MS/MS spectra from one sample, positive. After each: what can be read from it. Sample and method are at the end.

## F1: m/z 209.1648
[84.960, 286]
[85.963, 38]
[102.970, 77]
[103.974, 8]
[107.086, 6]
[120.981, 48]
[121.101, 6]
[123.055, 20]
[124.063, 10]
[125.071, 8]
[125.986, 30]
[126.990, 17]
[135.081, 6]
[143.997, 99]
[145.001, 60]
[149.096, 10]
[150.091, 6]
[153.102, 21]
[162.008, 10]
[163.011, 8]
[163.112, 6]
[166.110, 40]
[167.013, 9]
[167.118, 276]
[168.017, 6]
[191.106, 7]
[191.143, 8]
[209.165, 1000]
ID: Ion C12H21N2O+, likely [M+H]+ of C12H20N2O; structure open. tR 7.4 min.

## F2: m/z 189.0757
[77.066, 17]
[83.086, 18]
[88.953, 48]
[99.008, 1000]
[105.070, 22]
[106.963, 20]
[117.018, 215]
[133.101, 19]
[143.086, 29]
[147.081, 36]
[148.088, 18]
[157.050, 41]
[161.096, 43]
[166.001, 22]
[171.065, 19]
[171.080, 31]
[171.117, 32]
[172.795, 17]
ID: Ion C8H13O5+, likely [M+H]+ of C8H12O5; structure open. tR 6.8 min.
Peaks:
- 99.008 C4H3O3+ (C4H10O2 lost)
- 117.018 C4H5O4+ (C4H8O lost)
- 157.050 C7H9O4+ (CH4O lost)

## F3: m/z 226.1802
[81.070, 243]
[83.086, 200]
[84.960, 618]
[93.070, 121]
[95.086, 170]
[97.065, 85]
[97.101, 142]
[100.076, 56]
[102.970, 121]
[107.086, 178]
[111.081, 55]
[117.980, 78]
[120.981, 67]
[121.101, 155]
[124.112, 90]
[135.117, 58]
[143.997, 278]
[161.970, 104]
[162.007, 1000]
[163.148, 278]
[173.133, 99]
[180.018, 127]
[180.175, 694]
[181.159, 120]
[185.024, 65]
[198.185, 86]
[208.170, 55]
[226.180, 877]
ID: Tentative composition C13H24NO2+. tR 7.4 min.
Peaks:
- 81.070 C6H9+
- 83.086 C6H11+
- 93.070 C7H9+
- 95.086 C7H11+
- 97.065 C6H9O+
- 97.101 C7H13+
- 100.076 C5H10NO+
- 107.086 C8H11+
- 111.081 C7H11O+
- 121.101 C9H13+
- 124.112 C8H14N+
- 135.117 C10H15+ (C3H9NO2 lost)
- 163.148 C12H19+ (CH5NO2 lost)
- 173.133 C13H17+ (2 H2O + NH3 lost)
- 180.175 C12H22N+ (CH2O2 lost)
- 181.159 C12H21O+ (CH3NO lost)
- 198.185 C12H24NO+ (CO lost)
- 208.170 C13H22NO+ (H2O lost)
- 226.180 C13H24NO2+ (precursor)

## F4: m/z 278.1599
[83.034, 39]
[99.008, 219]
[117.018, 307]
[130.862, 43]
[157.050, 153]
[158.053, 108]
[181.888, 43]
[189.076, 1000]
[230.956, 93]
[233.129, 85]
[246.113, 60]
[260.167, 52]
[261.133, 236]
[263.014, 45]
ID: Ion C12H24NO6+, likely [M+NH4]+ of C12H20O6; structure open. tR 6.8 min.
Peaks:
- 99.008 C4H3O3+
- 117.018 C4H5O4+
- 189.076 C8H13O5+ (C4H11NO lost)
- 261.133 C12H21O6+ (NH3 lost)

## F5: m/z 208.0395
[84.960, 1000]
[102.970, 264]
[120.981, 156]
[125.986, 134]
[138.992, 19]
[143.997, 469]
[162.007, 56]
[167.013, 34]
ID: Probably not a sample metabolite as such: calcium adduct ion, CaC7H10N3O2+. tR 7.2 min.

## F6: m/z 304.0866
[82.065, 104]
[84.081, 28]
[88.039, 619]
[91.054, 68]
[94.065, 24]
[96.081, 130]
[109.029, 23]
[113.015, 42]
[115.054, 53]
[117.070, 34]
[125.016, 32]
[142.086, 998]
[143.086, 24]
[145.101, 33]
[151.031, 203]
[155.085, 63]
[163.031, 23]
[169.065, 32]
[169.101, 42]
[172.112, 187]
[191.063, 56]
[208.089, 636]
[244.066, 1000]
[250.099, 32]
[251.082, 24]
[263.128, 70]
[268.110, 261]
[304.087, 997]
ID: Ion C14H20Cl2NO2+, likely [M+H]+ of C14H19Cl2NO2; structure open. tR 6.8 min.
Peaks:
- 82.065 C5H8N+
- 88.039 C3H6NO2+
- 91.054 C7H7+
- 96.081 C6H10N+
- 113.015 C6H6Cl+
- 115.054 C9H7+
- 142.086 C7H12NO2+
- 151.031 C9H8Cl+
- 155.085 C12H11+
- 169.101 C13H13+
- 172.112 C12H14N+
- 191.063 C12H12Cl+
- 208.089 C12H15ClN+ (C2H5ClO2 lost)
- 244.066 C12H16Cl2N+ (C2H4O2 lost)
- 268.110 C14H19ClNO2+ (HCl lost)
- 304.087 C14H20Cl2NO2+ (precursor)

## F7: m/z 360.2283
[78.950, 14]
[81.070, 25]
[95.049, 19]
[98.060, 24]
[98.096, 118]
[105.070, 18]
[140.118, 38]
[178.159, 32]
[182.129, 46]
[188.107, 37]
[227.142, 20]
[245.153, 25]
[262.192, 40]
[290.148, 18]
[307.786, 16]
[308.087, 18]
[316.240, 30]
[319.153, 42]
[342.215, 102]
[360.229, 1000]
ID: Low-mass fragments fit 105.070 C8H9+, 98.096 C6H12N+, 98.060 C5H8NO+, 95.049 C6H7O+, 81.070 C6H9+. tR 6.7 min.

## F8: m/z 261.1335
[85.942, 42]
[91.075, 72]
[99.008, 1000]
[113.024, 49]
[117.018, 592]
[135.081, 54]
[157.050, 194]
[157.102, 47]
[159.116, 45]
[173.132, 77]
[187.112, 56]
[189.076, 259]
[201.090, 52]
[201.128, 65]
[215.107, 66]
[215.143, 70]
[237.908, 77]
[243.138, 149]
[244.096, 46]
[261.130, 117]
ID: Ion C12H21O6+, likely [M+H]+ of C12H20O6; structure open. tR 6.8 min.
Peaks:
- 91.075 C4H11O2+
- 99.008 C4H3O3+
- 113.024 C5H5O3+
- 117.018 C4H5O4+
- 135.081 C9H11O+
- 157.050 C7H9O4+
- 189.076 C8H13O5+ (C4H8O lost)

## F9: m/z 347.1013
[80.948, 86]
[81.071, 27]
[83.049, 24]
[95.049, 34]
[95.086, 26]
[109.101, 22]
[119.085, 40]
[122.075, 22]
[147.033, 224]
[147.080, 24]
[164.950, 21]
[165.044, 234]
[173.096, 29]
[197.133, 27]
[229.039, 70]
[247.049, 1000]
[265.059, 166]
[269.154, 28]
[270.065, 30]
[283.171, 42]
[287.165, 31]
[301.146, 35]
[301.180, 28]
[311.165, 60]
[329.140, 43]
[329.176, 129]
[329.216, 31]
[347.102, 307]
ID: Probably not a sample metabolite as such: calcium adduct ion, CaC13H23O8+. tR 6.7 min.

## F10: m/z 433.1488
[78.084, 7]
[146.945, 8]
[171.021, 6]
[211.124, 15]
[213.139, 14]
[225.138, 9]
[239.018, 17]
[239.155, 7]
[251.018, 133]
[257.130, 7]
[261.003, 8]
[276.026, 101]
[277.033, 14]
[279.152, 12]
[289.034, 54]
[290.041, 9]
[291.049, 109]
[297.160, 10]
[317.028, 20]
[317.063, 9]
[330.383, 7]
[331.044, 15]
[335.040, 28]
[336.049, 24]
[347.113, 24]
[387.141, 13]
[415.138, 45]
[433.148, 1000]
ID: Candidate ion formulas, none certain: C22H30BrN2O2+ (90% of fragment height). Mass differences fit H2O to 415.138. tR 7.7 min.

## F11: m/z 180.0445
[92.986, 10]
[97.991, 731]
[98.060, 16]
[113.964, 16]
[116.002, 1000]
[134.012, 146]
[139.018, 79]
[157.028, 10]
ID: Probably not a sample metabolite as such: calcium adduct ion, CaC6H10N3O+. tR 6.8 min.

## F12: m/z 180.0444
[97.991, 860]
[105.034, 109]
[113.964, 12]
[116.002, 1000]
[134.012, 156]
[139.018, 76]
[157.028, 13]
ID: Probably not a sample metabolite as such: calcium adduct ion, CaC6H10N3O+. tR 7.6 min.

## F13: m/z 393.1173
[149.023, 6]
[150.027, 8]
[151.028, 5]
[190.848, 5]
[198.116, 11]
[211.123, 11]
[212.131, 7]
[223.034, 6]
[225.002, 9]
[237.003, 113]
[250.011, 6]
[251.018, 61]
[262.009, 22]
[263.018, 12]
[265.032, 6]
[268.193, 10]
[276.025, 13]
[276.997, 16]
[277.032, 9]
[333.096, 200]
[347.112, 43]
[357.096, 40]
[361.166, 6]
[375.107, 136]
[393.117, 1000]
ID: Candidate ion formulas, none certain: C19H26BrN2O2+ (92% of fragment height). Mass differences fit H2O to 375.107, 2 H2O to 357.096, CH2O2 to 347.112, C2H4O2 to 333.096. tR 7.1 min.

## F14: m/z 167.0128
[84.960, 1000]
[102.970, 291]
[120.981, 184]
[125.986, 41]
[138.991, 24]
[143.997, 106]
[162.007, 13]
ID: Reads as inorganic or metal-containing ion. tR 7.1 min.

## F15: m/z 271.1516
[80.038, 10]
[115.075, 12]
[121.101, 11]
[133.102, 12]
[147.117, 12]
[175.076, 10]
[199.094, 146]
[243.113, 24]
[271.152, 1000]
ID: Tentative composition C12H24NaO5+. tR 6.8 min.
Peaks:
- 115.075 C6H11O2+
- 121.101 C9H13+
- 133.102 C10H13+
- 147.117 C11H15+
- 199.094 C8H16NaO4+ (C4H8O lost)
- 271.152 C12H24NaO5+ (precursor)

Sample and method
Source given for the study: environmental samples
Instrument: Q Exactive
Run details: material: dissolved organic matter from seawater (PPL extract); extract: solid phase extraction (PPL), methanol; setting: oxycline; method: C18 reverse phase, Q Exactive, positive ESI
Project: Lab ETNP 2017 and 2018
Accession: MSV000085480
